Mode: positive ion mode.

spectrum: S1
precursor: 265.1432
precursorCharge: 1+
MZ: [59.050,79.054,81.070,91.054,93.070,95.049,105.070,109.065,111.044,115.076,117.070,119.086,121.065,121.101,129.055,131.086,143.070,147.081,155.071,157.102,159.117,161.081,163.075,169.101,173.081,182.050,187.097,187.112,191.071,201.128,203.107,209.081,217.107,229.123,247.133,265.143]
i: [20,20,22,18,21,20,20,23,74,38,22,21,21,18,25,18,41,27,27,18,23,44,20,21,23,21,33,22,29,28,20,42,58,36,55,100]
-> Mass differences fit H2O to 247.133, 2 H2O to 229.123, C4H8 to 209.081, C6H6 to 187.097. Low-mass fragments fit 159.117 C12H15+, 157.102 C12H13+, 131.086 C10H11+, 121.101 C9H13+, 119.086 C9H11+, 117.070 C9H9+, 105.070 C8H9+, 93.070 C7H9+, 91.054 C7H7+, 81.070 C6H9+, 79.054 C6H7+, 59.050 C3H7O+. Possible markers: 91.054 (benzyl or tropylium). Eluted at 2.2 min.

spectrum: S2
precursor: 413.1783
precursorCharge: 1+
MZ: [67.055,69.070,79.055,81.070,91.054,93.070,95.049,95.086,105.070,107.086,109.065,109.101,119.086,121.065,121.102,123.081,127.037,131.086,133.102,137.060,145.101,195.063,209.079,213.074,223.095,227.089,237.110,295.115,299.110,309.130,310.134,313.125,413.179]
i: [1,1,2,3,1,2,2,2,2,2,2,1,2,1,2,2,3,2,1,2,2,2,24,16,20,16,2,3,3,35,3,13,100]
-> Ion C18H30NaO9+, likely [M+Na]+ of C18H30O9; structure open. Eluted at 3.3 min.
Peak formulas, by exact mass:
413.179 = C18H30NaO9+ precursor
313.125 = C13H22NaO7+
309.130 = C14H22NaO6+
299.110 = C12H20NaO7+
295.115 = C13H20NaO6+
237.110 = C11H18NaO4+
227.089 = C9H16NaO5+
223.095 = C10H16NaO4+
213.074 = C8H14NaO5+
209.079 = C9H14NaO4+
195.063 = C8H12NaO4+
145.101 = C11H13+
137.060 = C8H9O2+
133.102 = C10H13+
131.086 = C10H11+
127.037 = C4H8NaO3+
123.081 = C8H11O+
121.102 = C9H13+
121.065 = C8H9O+
119.086 = C9H11+
109.101 = C8H13+
109.065 = C7H9O+
107.086 = C8H11+
105.070 = C8H9+
95.086 = C7H11+
95.049 = C6H7O+
93.070 = C7H9+
91.054 = C7H7+
81.070 = C6H9+
79.055 = C6H7+
69.070 = C5H9+
67.055 = C5H7+

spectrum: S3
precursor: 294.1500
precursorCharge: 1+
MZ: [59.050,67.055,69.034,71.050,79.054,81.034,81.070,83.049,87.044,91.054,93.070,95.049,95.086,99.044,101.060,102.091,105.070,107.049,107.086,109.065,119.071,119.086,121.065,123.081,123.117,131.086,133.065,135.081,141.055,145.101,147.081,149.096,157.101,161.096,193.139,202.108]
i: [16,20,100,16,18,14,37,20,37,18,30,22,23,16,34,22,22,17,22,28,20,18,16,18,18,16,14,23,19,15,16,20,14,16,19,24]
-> Low-mass fragments fit 157.101 C12H13+, 145.101 C11H13+, 131.086 C10H11+, 123.117 C9H15+, 119.086 C9H11+, 119.071 C5H11O3+, 107.086 C8H11+, 105.070 C8H9+, 95.086 C7H11+, 93.070 C7H9+, 91.054 C7H7+, 87.044 C4H7O2+, 81.070 C6H9+, 79.054 C6H7+, 71.050 C4H7O+, 69.034 C4H5O+, 67.055 C5H7+, 59.050 C3H7O+. Possible markers: 91.054 (benzyl or tropylium). Ranked ion formulas (unconfirmed): C19H20NO2+ 0.26. Eluted at 2.5 min.

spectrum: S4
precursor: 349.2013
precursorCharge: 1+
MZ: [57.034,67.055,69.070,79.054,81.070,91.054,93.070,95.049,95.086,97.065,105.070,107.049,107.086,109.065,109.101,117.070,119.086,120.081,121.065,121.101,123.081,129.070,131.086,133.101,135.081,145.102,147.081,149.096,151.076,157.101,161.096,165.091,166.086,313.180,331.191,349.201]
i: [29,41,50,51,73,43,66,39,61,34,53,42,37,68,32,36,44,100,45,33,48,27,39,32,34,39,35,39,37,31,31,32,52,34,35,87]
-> Mass differences fit H2O to 331.191, 2 H2O to 313.180. Low-mass fragments fit 157.101 C12H13+, 145.102 C11H13+, 133.101 C10H13+, 131.086 C10H11+, 129.070 C10H9+, 121.101 C9H13+, 120.081 C8H10N+, 119.086 C9H11+, 117.070 C9H9+, 109.101 C8H13+, 107.086 C8H11+, 105.070 C8H9+, 95.086 C7H11+, 93.070 C7H9+, 91.054 C7H7+, 81.070 C6H9+, 79.054 C6H7+, 69.070 C5H9+, 67.055 C5H7+, 57.034 C3H5O+. Possible markers: 120.081 (phenylalanine immonium), 91.054 (benzyl or tropylium). Eluted at 2.6 min.

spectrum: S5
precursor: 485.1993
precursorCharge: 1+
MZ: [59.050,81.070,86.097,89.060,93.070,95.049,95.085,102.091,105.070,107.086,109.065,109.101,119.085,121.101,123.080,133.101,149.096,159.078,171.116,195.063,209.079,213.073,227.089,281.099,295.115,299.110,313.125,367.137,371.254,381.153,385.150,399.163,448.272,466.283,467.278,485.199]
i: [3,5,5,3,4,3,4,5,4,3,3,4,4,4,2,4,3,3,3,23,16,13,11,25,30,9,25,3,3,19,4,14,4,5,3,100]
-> Low-mass fragments fit 171.116 C13H15+, 133.101 C10H13+, 121.101 C9H13+, 119.085 C9H11+, 109.101 C8H13+, 107.086 C8H11+, 105.070 C8H9+, 95.085 C7H11+, 93.070 C7H9+, 89.060 C4H9O2+, 86.097 C5H12N+, 81.070 C6H9+, 59.050 C3H7O+. Possible markers: 86.097 (leucine or isoleucine immonium). Eluted at 3.2 min.

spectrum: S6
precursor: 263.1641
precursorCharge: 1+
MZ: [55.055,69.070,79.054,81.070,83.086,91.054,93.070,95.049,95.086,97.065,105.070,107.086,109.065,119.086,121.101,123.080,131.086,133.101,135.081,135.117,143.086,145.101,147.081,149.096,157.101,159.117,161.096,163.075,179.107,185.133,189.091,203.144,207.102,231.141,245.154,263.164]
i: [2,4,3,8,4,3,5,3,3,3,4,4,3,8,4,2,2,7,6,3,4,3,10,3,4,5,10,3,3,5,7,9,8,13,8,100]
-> Ion C16H23O3+, likely [M+H]+ of C16H22O3; structure open. Eluted at 3.3 min.
Peak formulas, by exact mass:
263.164 = C16H23O3+ precursor
245.154 = C16H21O2+ (H2O lost)
207.102 = C12H15O3+ (C4H8 lost)
203.144 = C14H19O+ (C2H4O2 lost)
189.091 = C12H13O2+ (C4H10O lost)
185.133 = C14H17+ (C2H6O3 lost)
179.107 = C11H15O2+ (C5H8O lost)
163.075 = C10H11O2+
161.096 = C11H13O+
159.117 = C12H15+
157.101 = C12H13+
149.096 = C10H13O+
147.081 = C10H11O+
145.101 = C11H13+
143.086 = C11H11+
135.117 = C10H15+
135.081 = C9H11O+
133.101 = C10H13+
131.086 = C10H11+
123.080 = C8H11O+
121.101 = C9H13+
119.086 = C9H11+
109.065 = C7H9O+
107.086 = C8H11+
105.070 = C8H9+
97.065 = C6H9O+
95.086 = C7H11+
95.049 = C6H7O+
93.070 = C7H9+
91.054 = C7H7+
83.086 = C6H11+
81.070 = C6H9+
79.054 = C6H7+
69.070 = C5H9+
55.055 = C4H7+

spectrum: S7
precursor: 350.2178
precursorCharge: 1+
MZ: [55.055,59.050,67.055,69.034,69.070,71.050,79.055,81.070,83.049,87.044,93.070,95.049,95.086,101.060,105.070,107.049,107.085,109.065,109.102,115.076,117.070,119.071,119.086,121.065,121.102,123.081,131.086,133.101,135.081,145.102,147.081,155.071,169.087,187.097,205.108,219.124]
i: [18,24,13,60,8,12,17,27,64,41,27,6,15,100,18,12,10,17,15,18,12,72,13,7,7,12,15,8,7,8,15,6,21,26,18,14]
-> Ion C16H32NO7+, likely [M+NH4]+ of C16H28O7; structure open. This scan alone may not settle the call. Eluted at 3.0 min.
Peak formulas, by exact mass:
219.124 = C10H19O5+
205.108 = C9H17O5+
187.097 = C9H15O4+
169.087 = C9H13O3+
155.071 = C8H11O3+
147.081 = C10H11O+
145.102 = C11H13+
135.081 = C9H11O+
133.101 = C10H13+
131.086 = C10H11+
123.081 = C8H11O+
121.102 = C9H13+
121.065 = C8H9O+
119.086 = C9H11+
119.071 = C5H11O3+
117.070 = C9H9+
115.076 = C6H11O2+
109.102 = C8H13+
109.065 = C7H9O+
107.085 = C8H11+
107.049 = C7H7O+
105.070 = C8H9+
101.060 = C5H9O2+
95.086 = C7H11+
95.049 = C6H7O+
93.070 = C7H9+
87.044 = C4H7O2+
83.049 = C5H7O+
81.070 = C6H9+
79.055 = C6H7+
71.050 = C4H7O+
69.070 = C5H9+
69.034 = C4H5O+
67.055 = C5H7+
59.050 = C3H7O+
55.055 = C4H7+

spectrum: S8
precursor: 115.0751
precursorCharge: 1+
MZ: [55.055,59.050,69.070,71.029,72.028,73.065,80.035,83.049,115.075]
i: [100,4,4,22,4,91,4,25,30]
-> Ion C6H11O2+, likely [M+H]+ of C6H10O2; structure open. Eluted at 3.2 min.
Peak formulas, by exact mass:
115.075 = C6H11O2+ precursor
83.049 = C5H7O+ (CH4O lost)
73.065 = C4H9O+ (C2H2O lost)
69.070 = C5H9+ (CH2O2 lost)
59.050 = C3H7O+ (C3H4O lost)
55.055 = C4H7+ (C2H4O2 lost)

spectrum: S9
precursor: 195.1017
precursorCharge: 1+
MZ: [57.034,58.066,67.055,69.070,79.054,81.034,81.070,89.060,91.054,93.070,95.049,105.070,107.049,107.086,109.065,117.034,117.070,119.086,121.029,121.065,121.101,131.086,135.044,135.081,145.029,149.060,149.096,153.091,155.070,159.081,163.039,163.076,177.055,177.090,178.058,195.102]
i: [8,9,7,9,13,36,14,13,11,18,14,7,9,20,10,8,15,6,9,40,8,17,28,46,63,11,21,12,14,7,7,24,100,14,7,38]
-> Ion C11H15O3+, likely [M+H]+ of C11H14O3; structure open. Eluted at 2.1 min.
Peak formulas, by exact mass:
195.102 = C11H15O3+ precursor
177.090 = C11H13O2+ (H2O lost)
163.076 = C10H11O2+ (CH4O lost)
159.081 = C11H11O+ (2 H2O lost)
155.070 = C8H11O3+ (C3H4 lost)
153.091 = C9H13O2+ (C2H2O lost)
149.096 = C10H13O+ (CH2O2 lost)
149.060 = C9H9O2+ (C2H6O lost)
135.081 = C9H11O+ (C2H4O2 lost)
135.044 = C8H7O2+ (C3H8O lost)
131.086 = C10H11+ (CH2O2 + H2O lost)
121.101 = C9H13+ (C2H2O3 lost)
121.065 = C8H9O+ (C3H6O2 lost)
121.029 = C7H5O2+ (C4H10O lost)
119.086 = C9H11+ (C2H4O3 lost)
117.070 = C9H9+ (C2H6O3 lost)
117.034 = C8H5O+ (C3H10O2 lost)
109.065 = C7H9O+ (C4H6O2 lost)
107.086 = C8H11+ (C3H4O3 lost)
107.049 = C7H7O+ (C4H8O2 lost)
105.070 = C8H9+ (C3H6O3 lost)
95.049 = C6H7O+
93.070 = C7H9+
91.054 = C7H7+
81.070 = C6H9+
81.034 = C5H5O+
79.054 = C6H7+
69.070 = C5H9+
67.055 = C5H7+
57.034 = C3H5O+

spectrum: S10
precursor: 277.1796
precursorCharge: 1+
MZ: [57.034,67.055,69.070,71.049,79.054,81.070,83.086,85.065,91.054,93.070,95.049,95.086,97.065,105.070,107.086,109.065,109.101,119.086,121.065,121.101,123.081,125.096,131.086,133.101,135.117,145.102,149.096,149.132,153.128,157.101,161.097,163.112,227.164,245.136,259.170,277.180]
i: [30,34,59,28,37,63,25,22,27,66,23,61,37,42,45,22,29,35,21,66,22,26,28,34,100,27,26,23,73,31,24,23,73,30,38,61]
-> Best ion formula, uncertain: C15H26NaO3+. Eluted at 3.2 min.
Peak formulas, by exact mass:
277.180 = C15H26NaO3+ precursor
227.164 = C13H23O3+ (C2H3Na lost)
163.112 = C11H15O+
157.101 = C12H13+
153.128 = C10H17O+
149.132 = C11H17+
149.096 = C10H13O+
145.102 = C11H13+
135.117 = C10H15+
133.101 = C10H13+
131.086 = C10H11+
125.096 = C8H13O+
123.081 = C8H11O+
121.101 = C9H13+
121.065 = C8H9O+
119.086 = C9H11+
109.101 = C8H13+
109.065 = C7H9O+
107.086 = C8H11+
105.070 = C8H9+
97.065 = C6H9O+
95.086 = C7H11+
95.049 = C6H7O+
93.070 = C7H9+
91.054 = C7H7+
85.065 = C5H9O+
83.086 = C6H11+
81.070 = C6H9+
79.054 = C6H7+
71.049 = C4H7O+
69.070 = C5H9+
67.055 = C5H7+
57.034 = C3H5O+

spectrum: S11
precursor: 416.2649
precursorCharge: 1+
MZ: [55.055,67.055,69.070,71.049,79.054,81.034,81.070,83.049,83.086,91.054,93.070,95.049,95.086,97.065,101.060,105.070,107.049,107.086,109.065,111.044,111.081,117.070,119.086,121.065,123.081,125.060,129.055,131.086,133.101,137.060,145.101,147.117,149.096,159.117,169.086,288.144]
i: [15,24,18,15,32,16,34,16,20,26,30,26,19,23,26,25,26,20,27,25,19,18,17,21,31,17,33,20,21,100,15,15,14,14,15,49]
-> Best ion formula, uncertain: C21H38NO7+. Eluted at 2.8 min.
Peak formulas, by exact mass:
288.144 = C13H22NO6+
169.086 = C9H13O3+
159.117 = C12H15+
149.096 = C10H13O+
147.117 = C11H15+
145.101 = C11H13+
137.060 = C8H9O2+
133.101 = C10H13+
131.086 = C10H11+
129.055 = C6H9O3+
125.060 = C7H9O2+
123.081 = C8H11O+
121.065 = C8H9O+
119.086 = C9H11+
117.070 = C9H9+
111.081 = C7H11O+
111.044 = C6H7O2+
109.065 = C7H9O+
107.086 = C8H11+
107.049 = C7H7O+
105.070 = C8H9+
101.060 = C5H9O2+
97.065 = C6H9O+
95.086 = C7H11+
95.049 = C6H7O+
93.070 = C7H9+
91.054 = C7H7+
83.086 = C6H11+
83.049 = C5H7O+
81.070 = C6H9+
81.034 = C5H5O+
79.054 = C6H7+
71.049 = C4H7O+
69.070 = C5H9+
67.055 = C5H7+
55.055 = C4H7+

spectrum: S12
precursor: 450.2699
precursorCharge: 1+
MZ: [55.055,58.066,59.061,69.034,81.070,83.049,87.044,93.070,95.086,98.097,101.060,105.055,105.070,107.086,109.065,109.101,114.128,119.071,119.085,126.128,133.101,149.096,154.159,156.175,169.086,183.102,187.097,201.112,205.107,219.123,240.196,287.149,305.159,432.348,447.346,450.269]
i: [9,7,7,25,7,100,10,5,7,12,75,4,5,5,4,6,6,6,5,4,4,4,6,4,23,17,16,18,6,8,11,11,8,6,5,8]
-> Ion C21H40NO9+, likely [M+NH4]+ of C21H36O9; structure open. Eluted at 3.3 min.
Peak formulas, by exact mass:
450.269 = C21H40NO9+ precursor
305.159 = C14H25O7+
287.149 = C14H23O6+
240.196 = C14H26NO2+
219.123 = C10H19O5+
205.107 = C9H17O5+
201.112 = C10H17O4+
187.097 = C9H15O4+
183.102 = C10H15O3+
169.086 = C9H13O3+
156.175 = C10H22N+
154.159 = C10H20N+
149.096 = C10H13O+
133.101 = C10H13+
119.085 = C9H11+
119.071 = C5H11O3+
109.101 = C8H13+
109.065 = C7H9O+
107.086 = C8H11+
105.070 = C8H9+
105.055 = C4H9O3+
101.060 = C5H9O2+
95.086 = C7H11+
93.070 = C7H9+
87.044 = C4H7O2+
83.049 = C5H7O+
81.070 = C6H9+
69.034 = C4H5O+
55.055 = C4H7+

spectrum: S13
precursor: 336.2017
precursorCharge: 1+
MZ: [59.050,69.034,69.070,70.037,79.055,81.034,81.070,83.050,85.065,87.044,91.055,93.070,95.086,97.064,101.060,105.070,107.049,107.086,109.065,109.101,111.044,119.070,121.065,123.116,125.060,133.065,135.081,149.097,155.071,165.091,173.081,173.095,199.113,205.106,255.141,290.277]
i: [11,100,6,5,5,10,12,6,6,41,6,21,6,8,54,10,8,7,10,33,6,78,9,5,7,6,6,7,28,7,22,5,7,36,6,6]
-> Ion C15H30NO7+, likely [M+NH4]+ of C15H26O7; structure open. Eluted at 2.7 min.
Peak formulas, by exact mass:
205.106 = C9H17O5+
173.081 = C8H13O4+
165.091 = C10H13O2+
155.071 = C8H11O3+
149.097 = C10H13O+
135.081 = C9H11O+
133.065 = C9H9O+
125.060 = C7H9O2+
121.065 = C8H9O+
119.070 = C5H11O3+
111.044 = C6H7O2+
109.101 = C8H13+
109.065 = C7H9O+
107.086 = C8H11+
107.049 = C7H7O+
105.070 = C8H9+
101.060 = C5H9O2+
97.064 = C6H9O+
95.086 = C7H11+
93.070 = C7H9+
91.055 = C7H7+
87.044 = C4H7O2+
85.065 = C5H9O+
83.050 = C5H7O+
81.070 = C6H9+
81.034 = C5H5O+
79.055 = C6H7+
69.070 = C5H9+
69.034 = C4H5O+
59.050 = C3H7O+

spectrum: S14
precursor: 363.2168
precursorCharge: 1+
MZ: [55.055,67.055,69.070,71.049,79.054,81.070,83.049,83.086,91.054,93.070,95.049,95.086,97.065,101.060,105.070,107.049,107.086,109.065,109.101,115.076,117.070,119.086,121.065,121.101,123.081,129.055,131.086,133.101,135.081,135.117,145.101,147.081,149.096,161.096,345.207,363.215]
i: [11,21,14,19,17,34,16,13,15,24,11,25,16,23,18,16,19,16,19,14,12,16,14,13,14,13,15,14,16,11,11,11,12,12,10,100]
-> Best ion formula, uncertain: C19H32NaO5+. Eluted at 3.5 min.
Peak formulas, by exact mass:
363.215 = C19H32NaO5+ precursor
161.096 = C11H13O+
149.096 = C10H13O+
147.081 = C10H11O+
145.101 = C11H13+
135.117 = C10H15+
135.081 = C9H11O+
133.101 = C10H13+
131.086 = C10H11+
129.055 = C6H9O3+
123.081 = C8H11O+
121.101 = C9H13+
121.065 = C8H9O+
119.086 = C9H11+
117.070 = C9H9+
115.076 = C6H11O2+
109.101 = C8H13+
109.065 = C7H9O+
107.086 = C8H11+
107.049 = C7H7O+
105.070 = C8H9+
101.060 = C5H9O2+
97.065 = C6H9O+
95.086 = C7H11+
95.049 = C6H7O+
93.070 = C7H9+
91.054 = C7H7+
83.086 = C6H11+
83.049 = C5H7O+
81.070 = C6H9+
79.054 = C6H7+
71.049 = C4H7O+
69.070 = C5H9+
67.055 = C5H7+
55.055 = C4H7+

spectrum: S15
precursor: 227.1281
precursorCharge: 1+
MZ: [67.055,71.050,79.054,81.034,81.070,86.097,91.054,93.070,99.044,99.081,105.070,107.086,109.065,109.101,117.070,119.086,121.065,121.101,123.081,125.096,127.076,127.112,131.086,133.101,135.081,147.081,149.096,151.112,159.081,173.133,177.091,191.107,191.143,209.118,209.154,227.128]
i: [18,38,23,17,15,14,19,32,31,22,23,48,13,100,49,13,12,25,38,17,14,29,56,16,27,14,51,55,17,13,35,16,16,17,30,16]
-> Mass differences fit H2O to 209.118, 2 H2O to 191.107, C6H10O4 to 81.070. Low-mass fragments fit 173.133 C13H17+, 133.101 C10H13+, 121.101 C9H13+, 119.086 C9H11+, 109.101 C8H13+, 107.086 C8H11+, 105.070 C8H9+, 93.070 C7H9+, 91.054 C7H7+, 86.097 C5H12N+, 81.070 C6H9+, 79.054 C6H7+, 67.055 C5H7+. Possible markers: 91.054 (benzyl or tropylium). Eluted at 2.2 min.

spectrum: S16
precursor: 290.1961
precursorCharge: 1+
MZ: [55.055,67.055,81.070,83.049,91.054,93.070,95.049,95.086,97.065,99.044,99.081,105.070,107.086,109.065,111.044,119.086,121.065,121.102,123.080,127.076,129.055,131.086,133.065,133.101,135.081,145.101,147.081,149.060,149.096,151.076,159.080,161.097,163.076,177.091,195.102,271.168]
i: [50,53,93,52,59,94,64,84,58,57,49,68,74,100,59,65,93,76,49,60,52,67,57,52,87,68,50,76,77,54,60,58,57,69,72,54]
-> Best ion formula, uncertain: C14H28NO5+. Another ion of the same compound would help confirm this. Eluted at 2.3 min.
Peak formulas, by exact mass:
195.102 = C11H15O3+ (C3H13NO2 lost)
177.091 = C11H13O2+
161.097 = C11H13O+
159.080 = C11H11O+
151.076 = C9H11O2+
149.096 = C10H13O+
149.060 = C9H9O2+
147.081 = C10H11O+
145.101 = C11H13+
135.081 = C9H11O+
133.101 = C10H13+
133.065 = C9H9O+
131.086 = C10H11+
129.055 = C6H9O3+
127.076 = C7H11O2+
123.080 = C8H11O+
121.102 = C9H13+
121.065 = C8H9O+
119.086 = C9H11+
111.044 = C6H7O2+
109.065 = C7H9O+
107.086 = C8H11+
105.070 = C8H9+
99.081 = C6H11O+
99.044 = C5H7O2+
97.065 = C6H9O+
95.086 = C7H11+
95.049 = C6H7O+
93.070 = C7H9+
91.054 = C7H7+
83.049 = C5H7O+
81.070 = C6H9+
67.055 = C5H7+
55.055 = C4H7+

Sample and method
Source given for the study: environmental samples
Mass spectrometer: Q Exactive
Preparation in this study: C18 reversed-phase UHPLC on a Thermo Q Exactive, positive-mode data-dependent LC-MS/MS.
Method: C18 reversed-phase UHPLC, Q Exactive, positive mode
Study: EMP 500 Metabolomics
